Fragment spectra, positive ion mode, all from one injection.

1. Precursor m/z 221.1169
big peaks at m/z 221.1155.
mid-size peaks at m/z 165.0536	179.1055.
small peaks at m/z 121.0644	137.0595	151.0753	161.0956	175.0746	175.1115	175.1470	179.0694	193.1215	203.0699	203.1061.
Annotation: C13H17O3+; most likely C13H16O3 as [M+H]+. No structure assigned. Estimated probability 0.79. Eluted at 0.3 min.
Fragment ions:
221.1155 C13H17O3+ precursor
203.1061 C13H15O2+ (H2O lost)
193.1215 C12H17O2+ (CO lost)
179.1055 C11H15O2+ (C2H2O lost)
179.0694 C10H11O3+ (C3H6 lost)
175.1115 C12H15O+ (CH2O2 lost)
175.0746 C11H11O2+ (C2H6O lost)
165.0536 C9H9O3+ (C4H8 lost)
161.0956 C11H13O+ (C2H4O2 lost)
151.0753 C9H11O2+ (C4H6O lost)
137.0595 C8H9O2+ (C5H8O lost)
121.0644 C8H9O+

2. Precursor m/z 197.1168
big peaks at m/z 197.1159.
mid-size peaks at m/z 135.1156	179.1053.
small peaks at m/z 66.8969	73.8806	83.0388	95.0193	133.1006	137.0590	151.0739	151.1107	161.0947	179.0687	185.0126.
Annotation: Likely Loliolide, CC1(C)CC(O)CC2(C)OC(=O)C=C12 or a close isomer (C11H16O3, [M+H]+). Likely class: Benzofurans. Estimated probability 0.80. Eluted at 0.2 min.
Possible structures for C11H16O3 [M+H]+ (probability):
42% Loliolide, CC1(C)CC(O)CC2(C)OC(=O)C=C12
58% other
Fragment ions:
197.1159 C11H17O3+ precursor
179.1053 C11H15O2+ (H2O lost)
161.0947 C11H13O+ (2 H2O lost)
151.1107 C10H15O+ (CH2O2 lost)
151.0739 C9H11O2+ (C2H6O lost)
137.0590 C8H9O2+ (C3H8O lost)
135.1156 C10H15+ (CH2O3 lost)
133.1006 C10H13+ (CH2O2 + H2O lost)

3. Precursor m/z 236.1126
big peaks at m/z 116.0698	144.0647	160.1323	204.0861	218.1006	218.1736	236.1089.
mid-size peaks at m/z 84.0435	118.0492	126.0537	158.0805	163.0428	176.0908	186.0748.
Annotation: C9H18NO6+; most likely C9H17NO6 as [M+H]+. No structure assigned. Estimated probability 0.93. Eluted at 0.9 min.
Fragment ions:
236.1089 C9H18NO6+ precursor
218.1006 C9H16NO5+ (H2O lost)
204.0861 C8H14NO5+ (CH4O lost)
186.0748 C8H12NO4+ (CH6O2 lost)
176.0908 C7H14NO4+ (C2H4O2 lost)
158.0805 C7H12NO3+ (C2H6O3 lost)
144.0647 C6H10NO3+ (C3H8O3 lost)
126.0537 C6H8NO2+
118.0492 C4H8NO3+
116.0698 C5H10NO2+
84.0435 C4H6NO+

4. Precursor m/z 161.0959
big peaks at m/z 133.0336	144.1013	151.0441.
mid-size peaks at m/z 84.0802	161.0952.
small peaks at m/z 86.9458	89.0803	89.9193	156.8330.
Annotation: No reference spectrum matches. Formula: undetermined. Fragments with one fitting formula: 84.0802 C5H10N+. Eluted at 0.6 min.

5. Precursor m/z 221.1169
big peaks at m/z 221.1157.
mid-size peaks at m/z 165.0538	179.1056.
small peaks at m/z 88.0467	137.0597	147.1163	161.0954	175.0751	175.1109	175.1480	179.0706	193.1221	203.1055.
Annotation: C13H17O3+; most likely C13H16O3 as [M+H]+. No structure assigned. Estimated probability 0.78. Eluted at 0.5 min.
Fragment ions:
221.1157 C13H17O3+ precursor
203.1055 C13H15O2+ (H2O lost)
193.1221 C12H17O2+ (CO lost)
179.1056 C11H15O2+ (C2H2O lost)
175.1109 C12H15O+ (CH2O2 lost)
175.0751 C11H11O2+ (C2H6O lost)
165.0538 C9H9O3+ (C4H8 lost)
161.0954 C11H13O+ (C2H4O2 lost)
147.1163 C11H15+ (C2H2O3 lost)
137.0597 C8H9O2+ (C5H8O lost)

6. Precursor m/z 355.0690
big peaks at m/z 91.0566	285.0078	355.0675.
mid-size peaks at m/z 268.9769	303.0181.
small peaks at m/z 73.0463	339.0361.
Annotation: Reads as siloxane background ion. Estimated probability 0.95. Eluted at 0.3 min.

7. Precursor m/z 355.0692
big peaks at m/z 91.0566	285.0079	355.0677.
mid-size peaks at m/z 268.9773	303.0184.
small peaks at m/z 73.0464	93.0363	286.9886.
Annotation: Reads as siloxane background ion. Estimated probability 0.95. Eluted at 0.3 min.

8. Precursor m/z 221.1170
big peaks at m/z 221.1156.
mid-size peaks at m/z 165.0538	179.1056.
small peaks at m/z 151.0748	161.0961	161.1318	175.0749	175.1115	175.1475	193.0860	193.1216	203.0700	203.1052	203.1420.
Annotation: C13H17O3+; most likely C13H16O3 as [M+H]+. No structure assigned. Estimated probability 0.79. Eluted at 0.5 min.
Fragment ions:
221.1156 C13H17O3+ precursor
203.1052 C13H15O2+ (H2O lost)
193.1216 C12H17O2+ (CO lost)
179.1056 C11H15O2+ (C2H2O lost)
175.1115 C12H15O+ (CH2O2 lost)
175.0749 C11H11O2+ (C2H6O lost)
165.0538 C9H9O3+ (C4H8 lost)
161.0961 C11H13O+ (C2H4O2 lost)
151.0748 C9H11O2+ (C4H6O lost)

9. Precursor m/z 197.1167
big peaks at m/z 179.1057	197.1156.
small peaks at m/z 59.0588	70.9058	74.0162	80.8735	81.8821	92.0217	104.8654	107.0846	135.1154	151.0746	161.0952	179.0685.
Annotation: Likely Loliolide, CC1(C)CC(O)CC2(C)OC(=O)C=C12 or a close isomer (C11H16O3, [M+H]+). Estimated probability 0.78. Eluted at 0.4 min.
Possible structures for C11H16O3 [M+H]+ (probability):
43% Loliolide, CC1(C)CC(O)CC2(C)OC(=O)C=C12
57% other
Fragment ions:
197.1156 C11H17O3+ precursor
179.1057 C11H15O2+ (H2O lost)
161.0952 C11H13O+ (2 H2O lost)
151.0746 C9H11O2+ (C2H6O lost)
135.1154 C10H15+ (CH2O3 lost)
107.0846 C8H11+ (C3H6O3 lost)

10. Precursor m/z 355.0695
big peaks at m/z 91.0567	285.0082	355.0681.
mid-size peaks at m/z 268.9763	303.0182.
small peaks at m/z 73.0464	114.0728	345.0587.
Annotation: Reads as siloxane background ion. Estimated probability 0.95. Eluted at 0.5 min.

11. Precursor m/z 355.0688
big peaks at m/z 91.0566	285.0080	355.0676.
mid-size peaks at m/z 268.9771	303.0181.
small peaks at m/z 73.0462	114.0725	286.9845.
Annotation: Reads as siloxane background ion. Estimated probability 0.95. Eluted at 0.0 min.

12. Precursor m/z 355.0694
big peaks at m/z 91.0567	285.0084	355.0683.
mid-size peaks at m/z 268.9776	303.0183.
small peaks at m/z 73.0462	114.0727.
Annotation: Reads as siloxane background ion. Estimated probability 0.95. Eluted at 0.5 min.

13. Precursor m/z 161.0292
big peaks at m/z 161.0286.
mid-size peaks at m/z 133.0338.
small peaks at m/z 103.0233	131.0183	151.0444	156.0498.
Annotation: Likely magnesium adduct ion: MgC4H9O5+. This scan alone may not settle the call. Estimated probability 0.92. Eluted at 0.8 min.

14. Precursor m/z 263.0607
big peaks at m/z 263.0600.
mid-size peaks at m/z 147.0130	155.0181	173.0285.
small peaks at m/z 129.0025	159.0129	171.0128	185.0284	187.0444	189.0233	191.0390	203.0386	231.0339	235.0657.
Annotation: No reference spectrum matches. Formula: undetermined. Losses from the precursor: CO to 235.0657, CH4O to 231.0339, C2H4O2 to 203.0386. Eluted at 0.7 min.

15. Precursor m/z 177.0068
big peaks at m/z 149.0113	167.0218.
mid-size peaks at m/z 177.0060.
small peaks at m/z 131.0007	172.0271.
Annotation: Reads as metal adduct ion. Estimated probability 0.89. Eluted at 0.7 min.

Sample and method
Source given for the study: environmental samples
Instrument: LTQ Orbitrap Elite
Material: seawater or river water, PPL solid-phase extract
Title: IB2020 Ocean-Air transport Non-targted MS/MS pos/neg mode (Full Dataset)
